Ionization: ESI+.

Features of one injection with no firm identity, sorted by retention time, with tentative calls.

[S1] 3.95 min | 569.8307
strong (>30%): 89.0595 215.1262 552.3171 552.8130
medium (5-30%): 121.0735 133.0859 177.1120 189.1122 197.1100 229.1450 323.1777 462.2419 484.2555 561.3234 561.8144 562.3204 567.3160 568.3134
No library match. No formula scored well. Low-mass fragments fit 133.0859 C6H13O3+, 89.0595 C4H9O2+.

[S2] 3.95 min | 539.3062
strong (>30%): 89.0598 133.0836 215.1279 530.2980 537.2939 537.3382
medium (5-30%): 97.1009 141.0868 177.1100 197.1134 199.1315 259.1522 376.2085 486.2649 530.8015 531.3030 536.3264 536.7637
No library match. No formula scored well. Low-mass fragments fit 97.1009 C7H13+, 89.0598 C4H9O2+.

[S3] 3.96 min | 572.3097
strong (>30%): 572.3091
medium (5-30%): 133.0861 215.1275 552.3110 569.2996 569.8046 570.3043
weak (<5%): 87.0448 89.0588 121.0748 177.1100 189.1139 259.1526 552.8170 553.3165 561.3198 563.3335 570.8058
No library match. No formula scored well. Low-mass fragments fit 133.0861 C6H13O3+, 89.0588 C4H9O2+.

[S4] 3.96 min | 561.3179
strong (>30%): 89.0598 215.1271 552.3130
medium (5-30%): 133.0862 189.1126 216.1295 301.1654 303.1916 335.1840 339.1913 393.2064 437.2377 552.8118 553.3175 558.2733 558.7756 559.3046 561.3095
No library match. No formula scored well. Low-mass fragments fit 133.0862 C6H13O3+, 89.0598 C4H9O2+.

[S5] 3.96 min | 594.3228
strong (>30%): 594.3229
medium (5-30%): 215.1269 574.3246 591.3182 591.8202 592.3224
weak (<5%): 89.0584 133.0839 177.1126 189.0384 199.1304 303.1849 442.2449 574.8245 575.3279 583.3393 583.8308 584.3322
Ion formula probably C24H49N3NaO12+. This ion alone may not settle the call.

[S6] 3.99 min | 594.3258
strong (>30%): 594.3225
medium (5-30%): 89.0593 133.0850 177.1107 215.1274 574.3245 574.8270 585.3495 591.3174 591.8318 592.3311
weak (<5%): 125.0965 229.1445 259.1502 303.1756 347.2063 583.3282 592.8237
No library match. No formula scored well. Low-mass fragments fit 125.0965 C8H13O+, 89.0593 C4H9O2+.

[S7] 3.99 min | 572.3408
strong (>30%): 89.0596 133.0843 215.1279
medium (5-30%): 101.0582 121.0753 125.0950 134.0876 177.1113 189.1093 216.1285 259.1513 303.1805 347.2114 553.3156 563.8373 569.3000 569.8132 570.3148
[M+H]+ of C24H49N3O12; best candidate, uncertain: [N-]=[N+]=NCCOCCOCCOCCOCCOCCOCCOCCOCCOCCOCCOCCO. A better scan would help confirm this.
Fragment ions: 303.1805: C15H27O6+; 215.1279: C11H19O4+; 177.1113: C8H17O4+; 125.0950: C8H13O+; 121.0753: C7H9N2+; 89.0596: C4H9O2+
Candidates for C24H49N3O12 [M+H]+, with the chance of each: [N-]=[N+]=NCCOCCOCCOCCOCCOCCOCCOCCOCCOCCOCCOCCO (0.66); other (0.34)

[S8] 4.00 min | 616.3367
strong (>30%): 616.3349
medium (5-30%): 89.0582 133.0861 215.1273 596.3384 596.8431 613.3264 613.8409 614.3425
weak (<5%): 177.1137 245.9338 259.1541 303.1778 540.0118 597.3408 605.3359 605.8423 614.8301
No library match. No formula scored well. Low-mass fragments fit 133.0861 C6H13O3+.

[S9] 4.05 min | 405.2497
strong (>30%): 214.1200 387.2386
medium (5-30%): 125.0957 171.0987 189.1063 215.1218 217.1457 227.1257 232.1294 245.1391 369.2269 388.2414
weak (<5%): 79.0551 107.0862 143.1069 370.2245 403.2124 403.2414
Ion formula probably C20H37O8+. A better scan would help confirm this.
Fragment ions: 387.2386: C20H35O7+ (loss of H2O); 369.2269: C20H33O6+ (loss of 2 H2O); 125.0957: C8H13O+

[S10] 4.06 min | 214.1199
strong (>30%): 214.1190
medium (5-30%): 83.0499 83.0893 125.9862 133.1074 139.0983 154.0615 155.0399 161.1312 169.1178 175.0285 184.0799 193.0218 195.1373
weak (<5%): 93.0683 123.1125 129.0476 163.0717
Ion formula C12H17NNaO+; adduct and structure open. This ion alone may not settle the call.

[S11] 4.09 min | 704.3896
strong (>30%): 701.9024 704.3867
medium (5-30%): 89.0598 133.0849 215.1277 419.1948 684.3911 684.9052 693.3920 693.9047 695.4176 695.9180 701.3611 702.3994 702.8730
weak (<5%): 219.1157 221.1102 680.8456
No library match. No formula scored well. Low-mass fragments fit 89.0598 C4H9O2+.

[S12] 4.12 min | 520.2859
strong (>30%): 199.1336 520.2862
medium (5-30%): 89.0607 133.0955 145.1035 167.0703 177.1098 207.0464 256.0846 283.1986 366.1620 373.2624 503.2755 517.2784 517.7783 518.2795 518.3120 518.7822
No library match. No formula scored well.

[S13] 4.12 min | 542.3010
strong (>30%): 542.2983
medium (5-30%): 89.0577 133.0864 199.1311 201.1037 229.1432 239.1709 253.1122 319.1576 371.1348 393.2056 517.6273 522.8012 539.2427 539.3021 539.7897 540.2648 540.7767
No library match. No formula scored well. Low-mass fragments fit 133.0864 C6H13O3+.

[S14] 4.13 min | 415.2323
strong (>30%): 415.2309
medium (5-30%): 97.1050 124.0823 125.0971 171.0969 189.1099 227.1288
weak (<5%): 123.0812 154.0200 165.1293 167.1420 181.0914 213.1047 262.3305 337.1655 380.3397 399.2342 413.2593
Ion formula probably C21H35O8+. A better scan would help confirm this.

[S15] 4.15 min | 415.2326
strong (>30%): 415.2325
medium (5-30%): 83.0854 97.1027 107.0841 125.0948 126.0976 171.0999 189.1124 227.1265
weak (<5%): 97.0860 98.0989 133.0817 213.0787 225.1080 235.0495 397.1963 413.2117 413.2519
Ion formula probably C21H35O8+. A better scan would help confirm this.
